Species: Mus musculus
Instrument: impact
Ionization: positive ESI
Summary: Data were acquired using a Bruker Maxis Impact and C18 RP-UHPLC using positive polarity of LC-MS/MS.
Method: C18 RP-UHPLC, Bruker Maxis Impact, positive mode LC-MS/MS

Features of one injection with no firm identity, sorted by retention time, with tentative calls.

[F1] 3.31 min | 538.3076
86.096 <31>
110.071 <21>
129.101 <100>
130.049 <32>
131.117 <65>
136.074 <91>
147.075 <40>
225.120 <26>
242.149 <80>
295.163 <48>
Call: Small ions: 86.096 C5H12N+.

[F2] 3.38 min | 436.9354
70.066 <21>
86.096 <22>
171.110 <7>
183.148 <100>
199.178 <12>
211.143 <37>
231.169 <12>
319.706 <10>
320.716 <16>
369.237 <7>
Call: Small ions: 86.096 C5H12N+, 70.066 C4H8N+.

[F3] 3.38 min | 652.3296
136.075 <19> = C8H10NO+
183.148 <18> = C10H19N2O+
211.142 <35>
233.126 <17> = C13H17N2O2+
261.120 <11>
279.131 <100>
280.132 <14>
374.204 <14>
442.194 <14>
652.332 <25> = precursor
Call: [M+H]+ of C34H45N5O8; a weak lead is CC(C)CC(N)C(=O)N1CCCC1C(=O)NC(Cc1ccc(O)cc1)C(=O)N1CCCC1C(=O)NC(Cc1ccc(O)cc1)C(=O)O or something close to it. Estimated probability 0.51.
Candidates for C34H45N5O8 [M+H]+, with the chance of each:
- CC(C)CC(N)C(=O)N1CCCC1C(=O)NC(Cc1ccc(O)cc1)C(=O)N1CCCC1C(=O)NC(Cc1ccc(O)cc1)C(=O)O: 0.24
- CCC(C)C(N)C(=O)N1CCCC1C(=O)NC(Cc1ccc(O)cc1)C(=O)N1CCCC1C(=O)NC(Cc1ccc(O)cc1)C(=O)O (in silico): 0.04
- other: 0.72

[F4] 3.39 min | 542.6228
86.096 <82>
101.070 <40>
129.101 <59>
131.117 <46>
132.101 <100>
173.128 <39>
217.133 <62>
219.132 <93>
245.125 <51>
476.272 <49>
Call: Small ions: 101.070 C4H9N2O+, 86.096 C5H12N+.

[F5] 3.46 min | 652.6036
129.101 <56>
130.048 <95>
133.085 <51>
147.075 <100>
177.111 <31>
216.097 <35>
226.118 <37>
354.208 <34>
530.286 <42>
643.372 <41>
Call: No confident match or formula.

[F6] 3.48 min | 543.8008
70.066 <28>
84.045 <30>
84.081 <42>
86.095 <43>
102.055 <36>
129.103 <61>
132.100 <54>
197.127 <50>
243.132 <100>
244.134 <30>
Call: Small ions: 129.103 C6H13N2O+, 102.055 C4H8NO2+, 86.095 C5H12N+, 84.081 C5H10N+, 84.045 C4H6NO+, 70.066 C4H8N+.

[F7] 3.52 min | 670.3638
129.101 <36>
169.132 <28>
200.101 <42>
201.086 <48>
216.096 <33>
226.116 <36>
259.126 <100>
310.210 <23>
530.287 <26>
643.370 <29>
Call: Unassigned.

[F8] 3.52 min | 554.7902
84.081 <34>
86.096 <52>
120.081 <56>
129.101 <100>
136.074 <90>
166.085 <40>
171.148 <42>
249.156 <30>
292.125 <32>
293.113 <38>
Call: Small ions: 120.081 C8H10N+, 86.096 C5H12N+, 84.081 C5H10N+.
